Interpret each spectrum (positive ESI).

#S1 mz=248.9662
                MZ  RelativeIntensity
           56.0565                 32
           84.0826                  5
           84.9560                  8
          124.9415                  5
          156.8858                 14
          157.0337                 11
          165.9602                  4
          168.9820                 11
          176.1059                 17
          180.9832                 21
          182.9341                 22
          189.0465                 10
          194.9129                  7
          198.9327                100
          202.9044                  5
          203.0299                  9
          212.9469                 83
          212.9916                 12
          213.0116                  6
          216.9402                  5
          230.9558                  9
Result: Likely inorganic or metal-containing ion. Estimated probability 0.80. It comes off at 250 s.

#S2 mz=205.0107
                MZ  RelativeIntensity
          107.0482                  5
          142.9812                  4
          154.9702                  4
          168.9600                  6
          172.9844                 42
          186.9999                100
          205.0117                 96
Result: Mass differences fit H2O to 186.9999, CH4O to 172.9844. Candidate ion formulas, none certain: C5H5N2O7+, score 0.66; C3H10O8P+, score 0.16; C6H9N2O2S2+, score 0.12. Top candidate: [M+H]+ of C5H4N2O7. Under C5H5N2O7+: peaks explained: 186.9999 C5H3N2O6+, 172.9844 C4HN2O6+. It comes off at 250 s.

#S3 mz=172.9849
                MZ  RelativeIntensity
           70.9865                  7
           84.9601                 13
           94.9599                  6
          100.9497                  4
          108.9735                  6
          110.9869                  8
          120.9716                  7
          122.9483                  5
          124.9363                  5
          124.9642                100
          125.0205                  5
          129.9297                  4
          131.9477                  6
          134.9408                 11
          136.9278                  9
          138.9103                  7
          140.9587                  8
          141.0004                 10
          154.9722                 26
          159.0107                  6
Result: Likely inorganic or metal-containing ion. Estimated probability 0.80. It comes off at 251 s.

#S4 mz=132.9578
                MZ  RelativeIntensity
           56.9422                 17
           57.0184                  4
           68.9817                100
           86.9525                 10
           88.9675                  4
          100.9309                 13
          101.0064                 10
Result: Likely inorganic or metal-containing ion. Estimated probability 0.80. It comes off at 252 s.

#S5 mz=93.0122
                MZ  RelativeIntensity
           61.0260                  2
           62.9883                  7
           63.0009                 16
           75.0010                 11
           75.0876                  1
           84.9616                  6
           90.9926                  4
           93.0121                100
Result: Ion CH5N2OS+, likely [M+H]+ of CH4N2OS; structure open. A better scan would help confirm this. Estimated probability 0.78. It comes off at 253 s.
Chance of each structure for CH4N2OS [M+H]+: hydroxythiourea, NC(=S)NO (0.09) | diazenyl-methyl-oxidosulfanium, C[S+]([O-])N=N (0.06) | hydroxy (1E)-N-aminomethanimidothioate, NN=CSO (0.03) | hydroxy carbamimidothioate, N=C(N)SO (0.03) | something else (0.79)

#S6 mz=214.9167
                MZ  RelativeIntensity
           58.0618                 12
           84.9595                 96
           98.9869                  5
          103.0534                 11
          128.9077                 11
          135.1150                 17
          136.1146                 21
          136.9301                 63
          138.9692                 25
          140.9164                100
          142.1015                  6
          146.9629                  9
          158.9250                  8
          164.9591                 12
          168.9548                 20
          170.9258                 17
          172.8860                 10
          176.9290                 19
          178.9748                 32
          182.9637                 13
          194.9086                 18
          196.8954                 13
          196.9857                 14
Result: Likely inorganic or metal-containing ion. Estimated probability 0.80. It comes off at 254 s.

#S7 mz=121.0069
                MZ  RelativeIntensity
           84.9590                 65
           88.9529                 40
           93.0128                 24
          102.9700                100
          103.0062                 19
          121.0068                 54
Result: Likely inorganic or metal-containing ion. Estimated probability 0.80. It comes off at 255 s.

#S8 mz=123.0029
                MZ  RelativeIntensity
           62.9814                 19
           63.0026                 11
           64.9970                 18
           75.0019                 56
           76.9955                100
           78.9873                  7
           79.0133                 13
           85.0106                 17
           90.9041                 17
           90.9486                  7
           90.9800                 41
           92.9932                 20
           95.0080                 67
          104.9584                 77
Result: Likely inorganic or metal-containing ion. A better scan would help confirm this. Estimated probability 0.71. It comes off at 257 s.

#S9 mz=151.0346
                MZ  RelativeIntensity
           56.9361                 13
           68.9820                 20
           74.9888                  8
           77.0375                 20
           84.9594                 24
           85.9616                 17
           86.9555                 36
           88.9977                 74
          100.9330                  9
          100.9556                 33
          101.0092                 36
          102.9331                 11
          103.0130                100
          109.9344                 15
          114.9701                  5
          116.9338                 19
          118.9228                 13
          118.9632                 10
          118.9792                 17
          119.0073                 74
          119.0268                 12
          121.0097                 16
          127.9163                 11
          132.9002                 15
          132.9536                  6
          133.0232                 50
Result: Mass differences fit H2O to 133.0232, CH4O to 119.0073. Candidate ion formulas, none certain: C3H7N2O5+, score 0.48. It comes off at 264 s.

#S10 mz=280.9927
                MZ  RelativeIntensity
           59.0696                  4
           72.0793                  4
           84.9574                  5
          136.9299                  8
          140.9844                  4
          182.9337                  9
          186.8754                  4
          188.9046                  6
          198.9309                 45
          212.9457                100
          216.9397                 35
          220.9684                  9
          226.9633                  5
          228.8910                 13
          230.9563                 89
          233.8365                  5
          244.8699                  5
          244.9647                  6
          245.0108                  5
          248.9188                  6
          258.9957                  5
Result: Likely inorganic or metal-containing ion. Estimated probability 0.80. It comes off at 267 s.

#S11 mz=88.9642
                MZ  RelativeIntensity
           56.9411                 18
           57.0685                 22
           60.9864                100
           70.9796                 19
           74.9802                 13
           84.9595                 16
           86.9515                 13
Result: Likely inorganic or metal-containing ion. Estimated probability 0.80. It comes off at 272 s.

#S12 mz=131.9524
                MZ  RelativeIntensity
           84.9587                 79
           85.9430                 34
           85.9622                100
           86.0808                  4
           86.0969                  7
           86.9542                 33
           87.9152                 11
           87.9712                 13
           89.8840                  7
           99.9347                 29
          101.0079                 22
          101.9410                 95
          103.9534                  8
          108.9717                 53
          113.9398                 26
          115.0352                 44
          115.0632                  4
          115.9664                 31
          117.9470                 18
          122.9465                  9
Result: Likely inorganic or metal-containing ion. Estimated probability 0.80. It comes off at 273 s.

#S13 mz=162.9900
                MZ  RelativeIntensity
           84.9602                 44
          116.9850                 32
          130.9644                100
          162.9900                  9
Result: Likely inorganic or metal-containing ion. Estimated probability 0.80. It comes off at 273 s.

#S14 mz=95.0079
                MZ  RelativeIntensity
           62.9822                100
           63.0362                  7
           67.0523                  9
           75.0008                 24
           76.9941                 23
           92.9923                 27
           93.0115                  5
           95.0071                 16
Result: Mass differences fit HF to 75.0008, CH4O to 62.9822. It comes off at 278 s.

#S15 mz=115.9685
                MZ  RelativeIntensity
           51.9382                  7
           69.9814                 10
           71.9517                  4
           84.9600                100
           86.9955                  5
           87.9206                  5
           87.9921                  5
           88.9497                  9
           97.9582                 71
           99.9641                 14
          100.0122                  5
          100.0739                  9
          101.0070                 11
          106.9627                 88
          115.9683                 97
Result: Likely inorganic or metal-containing ion. Estimated probability 0.80. It comes off at 280 s.

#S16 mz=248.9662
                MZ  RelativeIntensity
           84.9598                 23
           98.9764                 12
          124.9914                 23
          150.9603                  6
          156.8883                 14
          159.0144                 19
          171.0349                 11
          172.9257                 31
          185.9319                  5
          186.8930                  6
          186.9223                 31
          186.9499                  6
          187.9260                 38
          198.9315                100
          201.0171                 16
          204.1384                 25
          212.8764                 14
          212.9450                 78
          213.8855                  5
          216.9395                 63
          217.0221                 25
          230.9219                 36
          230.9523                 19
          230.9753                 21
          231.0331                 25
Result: Mass differences fit CH4O to 216.9395, 2 H2O to 212.9450. It comes off at 280 s.

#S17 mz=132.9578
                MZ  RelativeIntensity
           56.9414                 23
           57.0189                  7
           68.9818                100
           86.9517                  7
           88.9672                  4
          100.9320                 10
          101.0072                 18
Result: Likely inorganic or metal-containing ion. Estimated probability 0.80. It comes off at 283 s.

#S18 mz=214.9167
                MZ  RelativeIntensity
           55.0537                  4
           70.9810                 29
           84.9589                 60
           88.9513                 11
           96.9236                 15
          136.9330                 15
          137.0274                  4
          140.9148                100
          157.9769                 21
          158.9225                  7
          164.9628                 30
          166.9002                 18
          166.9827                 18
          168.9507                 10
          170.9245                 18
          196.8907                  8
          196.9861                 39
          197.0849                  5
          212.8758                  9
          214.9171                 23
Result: Likely inorganic or metal-containing ion. A better scan would help confirm this. Estimated probability 0.78. It comes off at 284 s.

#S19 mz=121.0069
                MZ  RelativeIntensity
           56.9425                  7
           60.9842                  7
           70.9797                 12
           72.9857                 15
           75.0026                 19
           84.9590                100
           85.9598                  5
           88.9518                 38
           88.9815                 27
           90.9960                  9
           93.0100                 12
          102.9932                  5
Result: Likely inorganic or metal-containing ion. Estimated probability 0.80. It comes off at 286 s.

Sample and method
Acquired on: 6545 Q-TOF LC/MS
Run type: blank
Data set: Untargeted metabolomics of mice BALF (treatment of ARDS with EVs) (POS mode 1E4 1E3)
